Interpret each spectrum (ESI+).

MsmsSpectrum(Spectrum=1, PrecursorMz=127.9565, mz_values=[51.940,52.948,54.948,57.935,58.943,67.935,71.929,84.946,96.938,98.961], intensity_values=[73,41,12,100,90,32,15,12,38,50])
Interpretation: Likely inorganic or metal-containing ion.

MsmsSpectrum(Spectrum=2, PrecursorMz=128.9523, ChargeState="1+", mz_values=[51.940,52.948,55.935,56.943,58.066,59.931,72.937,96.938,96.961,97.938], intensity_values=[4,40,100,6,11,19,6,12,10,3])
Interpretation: Likely inorganic or metal-containing ion.

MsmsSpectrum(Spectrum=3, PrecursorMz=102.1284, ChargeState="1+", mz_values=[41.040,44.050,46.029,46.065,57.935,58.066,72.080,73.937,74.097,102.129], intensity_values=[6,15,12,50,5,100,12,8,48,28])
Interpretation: [M+H]+ of C6H15N, probably Triethylamine, CCN(CC)CC. Likely class: Organonitrogen compounds.
Ranked candidates for C6H15N [M+H]+: Triethylamine, CCN(CC)CC: 80% | none of these: 20%
Assigned peaks: 41.040: C3H5+ (loss of C3H11N) | 44.050: C2H6N+ (loss of C4H10) | 46.065: C2H8N+ (loss of C4H8) | 58.066: C3H8N+ (loss of C3H8) | 72.080: C4H10N+ (loss of C2H6) | 74.097: C4H12N+ (loss of C2H4) | 102.129: C6H16N+ (precursor)

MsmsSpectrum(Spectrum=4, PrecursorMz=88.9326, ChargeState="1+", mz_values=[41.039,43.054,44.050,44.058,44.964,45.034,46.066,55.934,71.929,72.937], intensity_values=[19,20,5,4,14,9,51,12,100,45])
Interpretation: Probably not a sample metabolite as such: iron adduct ion, FeHO2+.

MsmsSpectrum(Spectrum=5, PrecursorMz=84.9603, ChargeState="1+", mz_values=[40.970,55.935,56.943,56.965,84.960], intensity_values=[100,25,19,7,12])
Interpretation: Likely inorganic or metal-containing ion.

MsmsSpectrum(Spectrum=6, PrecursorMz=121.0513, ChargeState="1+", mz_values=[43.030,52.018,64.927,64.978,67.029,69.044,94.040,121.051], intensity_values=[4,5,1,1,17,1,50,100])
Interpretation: [M+H]+ of C5H4N4, probably Purine, c1ncc2nc[nH]c2n1.
Ranked candidates for C5H4N4 [M+H]+: Purine, c1ncc2nc[nH]c2n1: 85% | none of these: 15%
Assigned peaks: 52.018: C3H2N+ (loss of C2H3N3) | 67.029: C3H3N2+ (loss of C2H2N2) | 94.040: C4H4N3+ (loss of HCN) | 121.051: C5H5N4+ (precursor)

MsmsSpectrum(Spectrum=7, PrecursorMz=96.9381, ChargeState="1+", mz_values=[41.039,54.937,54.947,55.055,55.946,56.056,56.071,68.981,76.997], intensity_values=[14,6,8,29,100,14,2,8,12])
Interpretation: Likely inorganic or metal-containing ion.

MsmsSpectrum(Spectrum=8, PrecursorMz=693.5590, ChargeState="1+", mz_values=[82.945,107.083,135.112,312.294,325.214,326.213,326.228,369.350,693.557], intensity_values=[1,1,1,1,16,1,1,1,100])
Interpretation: A weak lead: CE 20:5, C47H74O2, [M+Na]+. A better scan would help confirm this.
Assigned peaks: 325.214: C20H30NaO2+ | 693.557: C47H74NaO2+ (precursor)

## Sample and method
Sample origin: Homo sapiens
MS platform: 6545 Q-TOF LC/MS
Sample: dose: 30 uL injection
Project: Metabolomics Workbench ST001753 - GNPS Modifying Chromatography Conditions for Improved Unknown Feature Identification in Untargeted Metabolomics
Keywords: GNPS
